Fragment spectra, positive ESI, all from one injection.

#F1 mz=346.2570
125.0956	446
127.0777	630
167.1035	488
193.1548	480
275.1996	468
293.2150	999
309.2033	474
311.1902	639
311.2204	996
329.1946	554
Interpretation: Neutral losses: H2O + NH3 to 311.2204. Elutes at 3.3 min.

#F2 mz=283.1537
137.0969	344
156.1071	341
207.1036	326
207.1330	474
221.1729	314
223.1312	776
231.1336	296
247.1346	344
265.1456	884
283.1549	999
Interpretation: Best ion formula, uncertain: C15H23O5+. This scan alone may not settle the call. Some main peaks are unassigned, so the spectrum may be mixed. Elutes at 3.3 min.

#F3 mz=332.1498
105.0343	118	C7H5O+
143.1073	52	C8H15O2+
149.0601	999	C9H9O2+
150.0625	102
230.0618	44
279.1929	62
297.1669	40
297.2111	33
299.1553	66
315.1278	34
Interpretation: [M+NH4]+ of C18H18O5; a weak lead is Diethylene glycol dibenzoate, O=C(OCCOCCOC(=O)c1ccccc1)c1ccccc1 or something close to it. Elutes at 3.3 min.
Chance of each structure for C18H18O5 [M+NH4]+: Diethylene glycol dibenzoate, O=C(OCCOCCOC(=O)c1ccccc1)c1ccccc1: 26%; something else: 74%

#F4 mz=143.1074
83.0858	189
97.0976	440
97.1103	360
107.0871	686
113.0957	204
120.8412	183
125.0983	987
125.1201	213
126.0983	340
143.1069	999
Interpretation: Likely formula C8H14O2 ([M+H]+, ion C8H15O2+). Elutes at 3.3 min.

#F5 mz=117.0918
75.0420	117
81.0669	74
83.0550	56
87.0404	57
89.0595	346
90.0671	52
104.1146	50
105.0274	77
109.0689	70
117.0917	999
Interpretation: Likely formula C6H12O2 ([M+H]+, ion C6H13O2+). Elutes at 3.3 min.

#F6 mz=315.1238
105.0320	94
107.0501	166	C7H7O+
133.0661	94	C9H9O+
149.0601	999	C9H9O2+
150.0632	88
187.1106	46
191.1051	46
279.1400	45
281.1744	133
297.1525	49
Interpretation: Likely formula C18H18O5 ([M+H]+, ion C18H19O5+). Elutes at 3.2 min.
Chance of each structure for C18H18O5 [M+H]+: Diethylene glycol dibenzoate, O=C(OCCOCCOC(=O)c1ccccc1)c1ccccc1: 21%; 4'-Hydroxyenterolactone, O=C1OCC(Cc2ccc(O)c(O)c2)C1Cc1cccc(O)c1: 3%; something else: 76%

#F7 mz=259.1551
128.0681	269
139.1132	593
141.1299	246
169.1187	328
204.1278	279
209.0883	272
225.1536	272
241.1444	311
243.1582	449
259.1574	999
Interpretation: Best ion formula, uncertain: C13H23O5+. The call may need more than this one scan. Some main peaks are unassigned, so the spectrum may be mixed. Elutes at 3.3 min.

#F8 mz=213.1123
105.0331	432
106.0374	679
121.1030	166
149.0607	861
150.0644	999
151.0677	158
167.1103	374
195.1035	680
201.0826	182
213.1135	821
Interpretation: Neutral losses: H2O to 195.1035. Small ions: 121.1030 C9H13+. Elutes at 3.2 min.

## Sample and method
Source: Homo sapiens
Mass spectrometer: maXis
Preparation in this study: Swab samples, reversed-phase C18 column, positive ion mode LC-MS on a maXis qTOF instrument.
Method: C18 column, positive mode, maXis
Material: swab, nose
Title: Surferbiome Morocco
MassIVE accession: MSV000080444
